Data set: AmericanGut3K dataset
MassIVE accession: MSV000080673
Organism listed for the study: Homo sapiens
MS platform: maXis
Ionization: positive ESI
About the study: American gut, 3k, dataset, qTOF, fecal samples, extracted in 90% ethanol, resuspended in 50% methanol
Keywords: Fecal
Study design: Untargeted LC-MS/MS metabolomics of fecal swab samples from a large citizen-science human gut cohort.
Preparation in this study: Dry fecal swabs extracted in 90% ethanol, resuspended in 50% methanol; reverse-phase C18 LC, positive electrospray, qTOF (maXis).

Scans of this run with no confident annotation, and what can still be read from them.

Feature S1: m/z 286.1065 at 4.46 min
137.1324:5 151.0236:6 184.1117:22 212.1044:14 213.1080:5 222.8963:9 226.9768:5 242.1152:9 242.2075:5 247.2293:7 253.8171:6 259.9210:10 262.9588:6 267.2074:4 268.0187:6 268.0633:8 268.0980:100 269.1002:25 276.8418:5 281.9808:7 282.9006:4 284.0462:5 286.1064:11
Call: Ion formula probably C16H16NO4+. This scan alone may not settle the call.

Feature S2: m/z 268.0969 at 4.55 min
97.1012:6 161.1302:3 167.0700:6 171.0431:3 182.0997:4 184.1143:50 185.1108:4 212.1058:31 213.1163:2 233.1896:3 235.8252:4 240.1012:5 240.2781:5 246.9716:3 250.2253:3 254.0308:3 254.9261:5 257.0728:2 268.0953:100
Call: Ion formula probably C16H14NO3+.

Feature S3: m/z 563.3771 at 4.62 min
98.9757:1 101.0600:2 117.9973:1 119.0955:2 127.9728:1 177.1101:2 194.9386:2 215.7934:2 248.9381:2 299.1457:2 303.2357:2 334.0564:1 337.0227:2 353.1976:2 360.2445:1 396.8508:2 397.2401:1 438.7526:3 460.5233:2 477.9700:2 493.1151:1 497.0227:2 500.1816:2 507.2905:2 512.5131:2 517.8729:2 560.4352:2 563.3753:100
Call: Ion formula probably C27H56NaO10+. Another ion of the same compound would help confirm this.

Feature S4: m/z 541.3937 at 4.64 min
115.0788:6 116.0846:5 117.0908:100[C6H13O2+] 119.0134:5 173.1209:4 175.1332:66[C9H19O3+] 176.1334:4 177.1342:9 188.9131:4 231.1683:5 233.1763:38 234.1822:6 245.0783:5 246.9264:6 252.1910:7 291.2047:6 291.2256:7 293.8921:5 333.1651:6 349.2031:5 349.2588:4[C18H37O6+] 361.1674:5 361.2342:5 438.8779:5 481.8252:4 495.5037:5 498.3492:6 517.0543:5
Call: [M+H]+ of C27H56O10, probably PPG (9), CC(O)COC(C)COC(C)COC(C)COC(C)COC(C)COC(C)COC(C)COC(C)CO. This scan alone may not settle the call. (p = 0.78).
Ranked candidates for C27H56O10 [M+H]+: PPG (9), CC(O)COC(C)COC(C)COC(C)COC(C)COC(C)COC(C)COC(C)COC(C)CO 0.78; other 0.22

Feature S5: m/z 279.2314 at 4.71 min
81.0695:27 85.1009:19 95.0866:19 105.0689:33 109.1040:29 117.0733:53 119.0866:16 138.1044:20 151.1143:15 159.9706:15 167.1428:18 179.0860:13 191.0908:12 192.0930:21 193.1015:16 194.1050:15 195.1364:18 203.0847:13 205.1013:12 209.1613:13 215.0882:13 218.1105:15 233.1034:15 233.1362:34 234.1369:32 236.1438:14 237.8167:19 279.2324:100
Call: Ion formula probably C18H31O2+.

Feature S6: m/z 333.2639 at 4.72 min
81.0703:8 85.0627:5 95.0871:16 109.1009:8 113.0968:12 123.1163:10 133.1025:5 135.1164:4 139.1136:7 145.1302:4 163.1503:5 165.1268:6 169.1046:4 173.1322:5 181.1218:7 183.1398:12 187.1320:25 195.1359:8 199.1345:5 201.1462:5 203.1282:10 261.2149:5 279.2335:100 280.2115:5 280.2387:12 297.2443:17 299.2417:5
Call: Ion formula probably C18H37O5+. This scan alone may not settle the call.

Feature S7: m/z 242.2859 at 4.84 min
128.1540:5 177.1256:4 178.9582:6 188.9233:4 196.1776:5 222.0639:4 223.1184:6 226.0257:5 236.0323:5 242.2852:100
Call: Ion formula probably C16H36N+. This scan alone may not settle the call.

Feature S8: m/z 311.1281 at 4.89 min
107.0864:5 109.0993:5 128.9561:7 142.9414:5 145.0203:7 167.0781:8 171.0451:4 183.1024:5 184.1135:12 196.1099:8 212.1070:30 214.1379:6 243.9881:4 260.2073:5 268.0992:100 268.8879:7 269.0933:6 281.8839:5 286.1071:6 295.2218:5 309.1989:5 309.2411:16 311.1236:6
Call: Ion formula probably C19H19O4+. This scan alone may not settle the call. Some main peaks are unassigned, so the spectrum may be mixed.

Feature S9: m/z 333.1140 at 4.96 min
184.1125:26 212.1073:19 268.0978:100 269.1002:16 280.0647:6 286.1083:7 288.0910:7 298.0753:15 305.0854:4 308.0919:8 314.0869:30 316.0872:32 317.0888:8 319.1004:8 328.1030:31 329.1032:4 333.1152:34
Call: Likely metal adduct ion. (p = 0.62)

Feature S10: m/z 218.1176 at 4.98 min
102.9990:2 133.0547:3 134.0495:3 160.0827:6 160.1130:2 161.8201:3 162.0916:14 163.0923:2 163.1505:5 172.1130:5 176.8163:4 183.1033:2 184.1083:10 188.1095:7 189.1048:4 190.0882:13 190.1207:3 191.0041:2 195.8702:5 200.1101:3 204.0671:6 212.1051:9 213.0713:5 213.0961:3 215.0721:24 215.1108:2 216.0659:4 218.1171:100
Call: Ion C13H16NO2+, likely [M+H]+ of C13H15NO2; structure open.

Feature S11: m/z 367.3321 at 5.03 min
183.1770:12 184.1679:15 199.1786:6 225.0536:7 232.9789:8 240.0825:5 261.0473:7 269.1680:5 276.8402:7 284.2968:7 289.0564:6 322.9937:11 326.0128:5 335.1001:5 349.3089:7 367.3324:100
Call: Ion formula probably C22H43N2O2+. This scan alone may not settle the call.

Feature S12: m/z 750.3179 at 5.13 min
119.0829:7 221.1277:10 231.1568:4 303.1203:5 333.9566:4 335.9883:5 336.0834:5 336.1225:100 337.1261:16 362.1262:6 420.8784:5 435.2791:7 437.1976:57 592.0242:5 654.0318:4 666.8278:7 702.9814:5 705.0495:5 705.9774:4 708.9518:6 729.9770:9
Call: No annotation.

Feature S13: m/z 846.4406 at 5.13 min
119.0801:5 135.0775:12 143.0835:7 178.9788:8 246.9503:5 336.1263:7[C13H22NO9+] 380.1064:6 393.1447:5 399.1975:5 415.2201:19[C20H33NO8+•] 432.2311:11[C31H30NO+] 437.1916:100[C33H25O+] 439.1508:6[C28H23O5+] 491.1859:4 519.0357:7 561.9754:5 585.0425:5 601.0273:4 648.5656:4 691.7536:8 755.1371:5 767.0706:7 805.0062:6 828.3469:4 835.0823:5
Call: Ion formula probably C48H64NO12+. Another ion of the same compound would help confirm this. (p = 0.68)

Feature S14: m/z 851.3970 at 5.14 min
170.9976:5 173.0782:5[C6H14NaO4+] 216.9260:4 243.9387:4 299.9509:4 332.1551:7 333.1532:4 388.1097:5 410.7489:4 415.1376:7 416.2194:11[C24H32O6+•] 437.1927:100 438.2001:34 439.2034:12 455.2006:4 478.2104:4 635.0538:4 676.9739:4 785.9037:9 848.4030:7 848.9562:4
Call: Ion formula probably C48H60NaO12+. This scan alone may not settle the call. (p = 0.76)

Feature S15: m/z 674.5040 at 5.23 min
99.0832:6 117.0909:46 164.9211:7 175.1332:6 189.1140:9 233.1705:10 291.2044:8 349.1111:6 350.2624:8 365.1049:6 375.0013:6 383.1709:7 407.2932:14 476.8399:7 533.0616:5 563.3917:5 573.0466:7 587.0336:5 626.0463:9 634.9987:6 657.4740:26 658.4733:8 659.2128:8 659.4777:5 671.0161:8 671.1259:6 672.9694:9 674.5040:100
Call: The ion is C33H72NO12+. This scan alone may not settle the call.
